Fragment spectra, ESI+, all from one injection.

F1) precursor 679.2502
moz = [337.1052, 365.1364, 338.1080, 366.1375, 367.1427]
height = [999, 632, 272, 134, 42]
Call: Ion formula probably C38H40NaO10+. Another ion of the same compound would help confirm this. Observed at 4.5 min.

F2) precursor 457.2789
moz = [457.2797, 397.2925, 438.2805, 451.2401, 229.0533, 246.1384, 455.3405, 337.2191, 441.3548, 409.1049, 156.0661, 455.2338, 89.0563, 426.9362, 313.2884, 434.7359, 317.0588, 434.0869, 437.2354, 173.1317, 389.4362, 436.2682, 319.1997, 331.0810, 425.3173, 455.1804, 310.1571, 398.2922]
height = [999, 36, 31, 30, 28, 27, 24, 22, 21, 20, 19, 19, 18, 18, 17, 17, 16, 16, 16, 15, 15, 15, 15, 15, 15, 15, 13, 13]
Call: Ion formula probably C22H42NaO8+. Another ion of the same compound would help confirm this. Observed at 4.5 min.

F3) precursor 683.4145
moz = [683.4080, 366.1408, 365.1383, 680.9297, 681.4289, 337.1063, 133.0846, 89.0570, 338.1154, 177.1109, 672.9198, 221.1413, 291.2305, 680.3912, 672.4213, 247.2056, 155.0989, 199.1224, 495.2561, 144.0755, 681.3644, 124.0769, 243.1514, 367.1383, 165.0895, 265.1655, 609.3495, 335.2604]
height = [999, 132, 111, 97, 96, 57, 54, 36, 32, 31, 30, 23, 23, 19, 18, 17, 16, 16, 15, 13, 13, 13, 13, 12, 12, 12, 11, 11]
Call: Low-mass fragments fit 124.0769 C7H10NO+. No confident formula. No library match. Observed at 4.6 min.

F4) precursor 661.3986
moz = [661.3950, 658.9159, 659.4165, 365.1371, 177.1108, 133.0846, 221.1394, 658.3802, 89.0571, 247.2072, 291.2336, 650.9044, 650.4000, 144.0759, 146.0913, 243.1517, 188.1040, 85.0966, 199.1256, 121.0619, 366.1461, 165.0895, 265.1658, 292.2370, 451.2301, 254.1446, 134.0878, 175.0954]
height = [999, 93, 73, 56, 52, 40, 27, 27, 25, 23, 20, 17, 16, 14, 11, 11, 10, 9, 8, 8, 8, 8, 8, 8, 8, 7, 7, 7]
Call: Ion formula probably C30H61O15+. Observed at 4.6 min.

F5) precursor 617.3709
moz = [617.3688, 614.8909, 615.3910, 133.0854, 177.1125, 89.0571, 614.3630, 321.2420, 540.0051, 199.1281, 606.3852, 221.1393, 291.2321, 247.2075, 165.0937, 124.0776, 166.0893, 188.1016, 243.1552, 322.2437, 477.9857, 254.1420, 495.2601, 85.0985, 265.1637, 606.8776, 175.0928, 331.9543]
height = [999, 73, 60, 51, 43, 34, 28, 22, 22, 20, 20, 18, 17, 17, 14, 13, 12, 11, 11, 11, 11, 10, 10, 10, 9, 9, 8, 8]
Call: Ion formula probably C28H57O14+. A better scan would help confirm this. Observed at 4.6 min.

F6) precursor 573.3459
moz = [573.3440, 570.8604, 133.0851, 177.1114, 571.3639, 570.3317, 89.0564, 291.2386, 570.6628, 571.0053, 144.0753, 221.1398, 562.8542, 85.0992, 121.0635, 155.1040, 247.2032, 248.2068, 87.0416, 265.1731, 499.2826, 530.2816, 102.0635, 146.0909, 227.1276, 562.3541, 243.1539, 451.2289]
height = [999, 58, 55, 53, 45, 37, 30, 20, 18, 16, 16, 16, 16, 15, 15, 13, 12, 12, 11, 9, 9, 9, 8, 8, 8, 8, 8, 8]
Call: Low-mass fragments fit 85.0992 C6H13+. No confident formula. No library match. Observed at 4.6 min.

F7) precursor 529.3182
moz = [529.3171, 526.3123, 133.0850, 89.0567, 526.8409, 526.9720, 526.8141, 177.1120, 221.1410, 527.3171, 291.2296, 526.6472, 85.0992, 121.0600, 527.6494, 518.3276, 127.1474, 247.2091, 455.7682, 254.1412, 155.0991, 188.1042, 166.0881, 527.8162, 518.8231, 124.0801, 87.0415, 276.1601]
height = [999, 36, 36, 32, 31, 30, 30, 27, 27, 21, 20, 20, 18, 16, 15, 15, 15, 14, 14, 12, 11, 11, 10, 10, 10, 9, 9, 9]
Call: Low-mass fragments fit 127.1474 C9H19+, 85.0992 C6H13+. No confident formula. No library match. Observed at 4.7 min.

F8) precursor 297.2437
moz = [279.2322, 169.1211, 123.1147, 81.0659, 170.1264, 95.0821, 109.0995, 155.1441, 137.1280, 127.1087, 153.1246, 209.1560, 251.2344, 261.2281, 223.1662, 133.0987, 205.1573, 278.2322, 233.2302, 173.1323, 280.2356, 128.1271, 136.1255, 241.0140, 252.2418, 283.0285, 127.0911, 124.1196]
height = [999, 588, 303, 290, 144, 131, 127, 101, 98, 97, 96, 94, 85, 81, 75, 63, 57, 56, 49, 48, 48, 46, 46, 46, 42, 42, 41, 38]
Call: Ion formula C18H33O3+; adduct and structure open. A better scan would help confirm this. Observed at 4.7 min.
Annotated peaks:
- 109.0995 C8H13+ loss of C10H20O3
- 123.1147 C9H15+ loss of C9H18O3
- 169.1211 C10H17O2+ loss of C8H16O
- 223.1662 C14H23O2+ loss of C4H10O
- 251.2344 C17H31O+ loss of CH2O2
- 279.2322 C18H31O2+ loss of H2O

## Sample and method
Organism or sample type: Homo sapiens
MS platform: maXis
Sample metadata: material: feces; clinical group: healthy
Project: DrugMetabolism
MassIVE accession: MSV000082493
